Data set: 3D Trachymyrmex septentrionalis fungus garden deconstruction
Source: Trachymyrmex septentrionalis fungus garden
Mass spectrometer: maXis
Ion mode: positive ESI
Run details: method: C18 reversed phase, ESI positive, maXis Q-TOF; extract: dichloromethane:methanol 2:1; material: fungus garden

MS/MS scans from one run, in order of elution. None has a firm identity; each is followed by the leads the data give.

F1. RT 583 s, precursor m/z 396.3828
strong (>30%): 310.347 [C21H44N+ (C4H6O2 lost)]
medium (5-30%): 244.268 311.351 328.360 [C21H46NO+ (C4H4O lost)] 340.359 [C22H46NO+ (C3H4O lost)] 354.373 [C23H48NO+ (C2H2O lost)] 355.371 394.405 396.382 [C25H50NO2+ (precursor)]
weak (<5%): 240.266 272.292 282.317 296.329 312.352 329.365 341.353
Which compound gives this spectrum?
Tentative composition C25H50NO2+. A better scan would help confirm this.

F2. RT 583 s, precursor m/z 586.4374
strong (>30%): 418.251 [C24H37NO3P+] 474.312 [C28H45NO3P+] 530.378 [C32H53NO3P+ (C4H8 lost)]
medium (5-30%): 203.178 229.140 247.003 342.211 362.173 362.195 363.196 419.252 475.314 531.385 [C32H54NO3P+•] 532.376 558.024 583.486 584.507 586.436 [C36H61NO3P+ (precursor)]
Which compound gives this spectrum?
C36H61NO3P+; most likely C36H60NO3P as [M+H]+. No structure assigned. Likely class: Benzene and substituted derivatives. A better scan would help confirm this.
Structure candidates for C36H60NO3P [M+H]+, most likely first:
  0.09 CCCCN(CCCC)P(=O)(Oc1ccc(C(C)(C)C)cc1C(C)(C)C)Oc1ccc(C(C)(C)C)cc1C(C)(C)C (in silico)
  0.03 CC(C)(C)c1cc(C(C)(C)C)c(OP(N)(=O)Oc2c(C(C)(C)C)cc(C(C)(C)C)cc2C(C)(C)C)c(C(C)(C)C)c1 (in silico)
  0.88 other

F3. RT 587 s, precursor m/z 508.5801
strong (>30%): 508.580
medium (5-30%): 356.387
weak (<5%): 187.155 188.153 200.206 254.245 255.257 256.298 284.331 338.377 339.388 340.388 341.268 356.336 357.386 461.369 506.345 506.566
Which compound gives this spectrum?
Tentative composition C35H74N+. A better scan would help confirm this.

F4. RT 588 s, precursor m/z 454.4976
strong (>30%): 300.326 [C19H42NO+] 452.517
medium (5-30%): 301.323 302.326 356.391 [C23H50NO+ (C7H14 lost)]
weak (<5%): 122.069 155.182 162.138 228.233 254.253 256.308 282.318 283.318 366.392 400.407 417.300 436.492 452.434
What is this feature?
Tentative composition C30H64NO+.

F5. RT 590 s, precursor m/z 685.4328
strong (>30%): 685.437 [C42H63NaO4P+ (precursor)]
medium (5-30%): 423.208 497.280 498.280 498.308 629.372 [C38H55NaO4P+ (C4H8 lost)] 630.387 [C38H56NaO4P+•] 683.637
weak (<5%): 190.096 227.034 265.247 266.254 328.313 337.150 500.280 630.347 645.503 683.555
Best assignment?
Tentative composition C42H63NaO4P+. Another ion of the same compound would help confirm this.

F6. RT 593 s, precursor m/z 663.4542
strong (>30%): 439.202 [C26H32O4P+] 495.266 [C30H40O4P+] 551.338
medium (5-30%): 300.327 383.139 [C22H24O4P+] 384.147 440.198 441.201 496.268 552.334 607.401
weak (<5%): 123.087 176.079 327.082 448.520 553.323 608.385 661.495
What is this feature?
Likely Tris(2,4-di-tert-butylphenyl)phosphate, CC(C)(C)c1ccc(OP(=O)(Oc2ccc(C(C)(C)C)cc2C(C)(C)C)Oc2ccc(C(C)(C)C)cc2C(C)(C)C)c(C(C)(C)C)c1 (C42H63O4P, [M+H]+). Likely class: Organic phosphoric acids and derivatives.
Structure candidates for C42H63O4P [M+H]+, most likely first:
  0.80 Tris(2,4-di-tert-butylphenyl)phosphate, CC(C)(C)c1ccc(OP(=O)(Oc2ccc(C(C)(C)C)cc2C(C)(C)C)Oc2ccc(C(C)(C)C)cc2C(C)(C)C)c(C(C)(C)C)c1
  0.20 other

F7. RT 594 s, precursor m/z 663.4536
strong (>30%): 383.138 439.202 [C26H32O4P+] 495.268 [C30H40O4P+] 496.264 551.326
medium (5-30%): 98.060 153.053 300.330 384.149 [C22H25O4P+•] 440.204 441.210 552.330 607.389 [C38H56O4P+ (C4H8 lost)] 608.403 609.404 622.017 660.694 663.444
Annotation?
Likely Tris(2,4-di-tert-butylphenyl)phosphate, CC(C)(C)c1ccc(OP(=O)(Oc2ccc(C(C)(C)C)cc2C(C)(C)C)Oc2ccc(C(C)(C)C)cc2C(C)(C)C)c(C(C)(C)C)c1 (C42H63O4P, [M+H]+). Likely class: Organic phosphoric acids and derivatives.
Structure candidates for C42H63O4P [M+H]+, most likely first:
  0.81 Tris(2,4-di-tert-butylphenyl)phosphate, CC(C)(C)c1ccc(OP(=O)(Oc2ccc(C(C)(C)C)cc2C(C)(C)C)Oc2ccc(C(C)(C)C)cc2C(C)(C)C)c(C(C)(C)C)c1
  0.19 other

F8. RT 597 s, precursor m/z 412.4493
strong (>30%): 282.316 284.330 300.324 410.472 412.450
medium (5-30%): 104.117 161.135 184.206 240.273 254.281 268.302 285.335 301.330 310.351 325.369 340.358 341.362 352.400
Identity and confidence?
Tentative composition C27H58NO+. A better scan would help confirm this.

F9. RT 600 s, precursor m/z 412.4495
strong (>30%): 282.315 [C19H40N+] 284.330 300.325 [C19H42NO+]
medium (5-30%): 268.302 [C18H38N+] 283.321 301.330 410.468 412.453 [C27H58NO+ (precursor)]
weak (<5%): 114.129 142.158 [C9H20N+] 156.167 184.209 255.283 285.334 310.352 311.343 368.422 410.393
Best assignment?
Tentative composition C27H58NO+. A better scan would help confirm this.

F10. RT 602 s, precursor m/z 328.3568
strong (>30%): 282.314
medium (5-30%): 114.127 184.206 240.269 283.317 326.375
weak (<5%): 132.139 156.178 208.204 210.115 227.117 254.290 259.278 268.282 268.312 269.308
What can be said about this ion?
The ion is C21H46NO+. A better scan would help confirm this.

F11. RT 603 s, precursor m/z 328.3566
strong (>30%): 282.315 [C19H40N+ (C2H6O lost)]
medium (5-30%): 174.185 [C10H24NO+] 198.223 [C13H28N+] 283.319 326.373 328.358 [C21H46NO+ (precursor)]
weak (<5%): 129.118 184.206 240.270 258.278 284.325
Best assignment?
Tentative composition C21H46NO+.

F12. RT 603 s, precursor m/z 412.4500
strong (>30%): 282.315 [C19H40N+] 284.331 [C19H42N+] 300.326 [C19H42NO+]
medium (5-30%): 283.321 285.335 301.328 310.348 [C21H44N+] 312.361 [C21H46N+] 328.358 [C21H46NO+ (C6H12 lost)] 410.474 412.452 [C27H58NO+ (precursor)]
weak (<5%): 156.177 198.224 226.251 240.265 254.281 268.298 396.417
Identity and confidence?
Tentative composition C27H58NO+.

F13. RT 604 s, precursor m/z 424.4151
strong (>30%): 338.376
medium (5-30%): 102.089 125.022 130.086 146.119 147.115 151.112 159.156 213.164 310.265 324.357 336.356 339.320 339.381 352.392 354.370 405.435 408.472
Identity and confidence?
Tentative composition C27H54NO2+.

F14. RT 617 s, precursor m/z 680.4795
strong (>30%): 439.201 495.265 [C30H40O4P+] 496.273 [C30H41O4P+•] 551.329 [C34H48O4P+] 552.333 607.391 [C38H56O4P+ (C4H11N lost)]
medium (5-30%): 440.203 497.272 553.334 608.394 609.396 663.459 [C42H64O4P+ (NH3 lost)] 664.459 [C42H65O4P+•]
weak (<5%): 383.141 [C22H24O4P+] 496.214 607.312 609.356 665.465
Identity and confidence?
Likely Tris(2,4-di-tert-butylphenyl)phosphate, CC(C)(C)c1ccc(OP(=O)(Oc2ccc(C(C)(C)C)cc2C(C)(C)C)Oc2ccc(C(C)(C)C)cc2C(C)(C)C)c(C(C)(C)C)c1 (C42H63O4P, [M+NH4]+). Likely class: Organic phosphoric acids and derivatives.
Structure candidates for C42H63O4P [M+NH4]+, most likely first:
  0.80 Tris(2,4-di-tert-butylphenyl)phosphate, CC(C)(C)c1ccc(OP(=O)(Oc2ccc(C(C)(C)C)cc2C(C)(C)C)Oc2ccc(C(C)(C)C)cc2C(C)(C)C)c(C(C)(C)C)c1
  0.20 other

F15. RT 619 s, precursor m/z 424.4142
strong (>30%): 338.377 [C23H48N+ (C4H6O2 lost)] 339.379
medium (5-30%): 382.402 383.407 424.410
weak (<5%): 101.064 118.872 162.992 217.199 280.081 280.302 340.283 340.379 352.179 354.380 364.396 368.385 406.401
Best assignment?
The ion is C27H54NO2+. A better scan would help confirm this.

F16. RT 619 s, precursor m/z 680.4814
strong (>30%): 495.263 496.274 [C30H41O4P+•] 551.331 [C34H48O4P+] 607.391 [C38H56O4P+ (C4H11N lost)]
medium (5-30%): 356.387 383.137 439.200 440.207 497.268 552.334 608.395 609.386 613.418 663.383 663.453 [C42H64O4P+ (NH3 lost)] 664.463 [C42H65O4P+•]
weak (<5%): 175.034 553.326
What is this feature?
Tentative composition C42H67NO4P+. Likely class: Organic phosphoric acids and derivatives.

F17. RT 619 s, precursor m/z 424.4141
strong (>30%): 338.377 [C23H48N+ (C4H6O2 lost)]
medium (5-30%): 339.383 382.402 383.412 424.411
weak (<5%): 95.080 101.060 282.323 298.309 336.357 340.387 364.388 368.389 384.407 408.448 422.471
What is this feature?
Tentative composition C27H54NO2+. A better scan would help confirm this.

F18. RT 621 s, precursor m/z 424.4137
strong (>30%): 338.377 [C23H48N+ (C4H6O2 lost)]
medium (5-30%): 101.061 [C5H9O2+] 339.378 364.396 [C25H50N+ (C2H4O2 lost)] 368.391 [C24H50NO+ (C3H4O lost)] 382.403 [C25H52NO+ (C2H2O lost)] 383.409 424.419 [C27H54NO2+ (precursor)]
weak (<5%): 282.322 298.313 [C19H40NO+] 354.372 365.394 380.384
What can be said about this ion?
Tentative composition C27H54NO2+.

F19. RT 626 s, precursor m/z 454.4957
strong (>30%): 282.316 [C19H40N+] 300.327 [C19H42NO+]
medium (5-30%): 128.146 163.065 171.121 210.143 226.255 [C15H32N+] 269.316 283.316 284.295 [C18H38NO+] 284.328 301.314 310.328 326.350 397.414 452.216 452.521 454.496 [C30H64NO+ (precursor)]
Annotation?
Tentative composition C30H64NO+. A better scan would help confirm this.

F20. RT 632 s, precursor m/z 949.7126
strong (>30%): 949.712 [C57H98NaO9+ (precursor)]
medium (5-30%): 653.478 654.474
weak (<5%): 95.087 319.211 [C16H31O6+] 335.218 655.479 860.629 947.187
Which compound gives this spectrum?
Tentative composition C57H98NaO9+.

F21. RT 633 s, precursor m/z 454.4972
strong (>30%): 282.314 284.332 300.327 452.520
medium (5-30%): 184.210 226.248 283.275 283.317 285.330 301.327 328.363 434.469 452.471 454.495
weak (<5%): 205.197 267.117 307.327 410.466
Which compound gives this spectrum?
Tentative composition C30H64NO+. A better scan would help confirm this.

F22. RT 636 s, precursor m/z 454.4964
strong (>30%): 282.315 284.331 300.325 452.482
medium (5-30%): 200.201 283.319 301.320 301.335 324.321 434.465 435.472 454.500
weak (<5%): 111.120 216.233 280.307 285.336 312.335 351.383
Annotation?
Tentative composition C30H64NO+. A better scan would help confirm this.

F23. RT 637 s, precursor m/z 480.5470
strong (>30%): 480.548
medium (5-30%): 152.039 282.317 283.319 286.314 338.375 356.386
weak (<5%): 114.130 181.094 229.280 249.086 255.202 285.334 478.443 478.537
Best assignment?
Tentative composition C33H70N+. A better scan would help confirm this.

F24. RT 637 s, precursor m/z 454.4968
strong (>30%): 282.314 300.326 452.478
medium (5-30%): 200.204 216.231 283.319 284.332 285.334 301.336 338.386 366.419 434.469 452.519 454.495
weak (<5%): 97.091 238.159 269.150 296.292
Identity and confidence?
Tentative composition C30H64NO+. A better scan would help confirm this.

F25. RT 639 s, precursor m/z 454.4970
strong (>30%): 282.315 [C19H40N+] 300.326 [C19H42NO+]
medium (5-30%): 283.318 284.328 285.348 301.326 452.486 452.514 454.502 [C30H64NO+ (precursor)]
weak (<5%): 114.087 159.012 175.117 233.044 268.297 298.308 309.171 314.314 328.365
Identity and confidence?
Tentative composition C30H64NO+. A better scan would help confirm this.
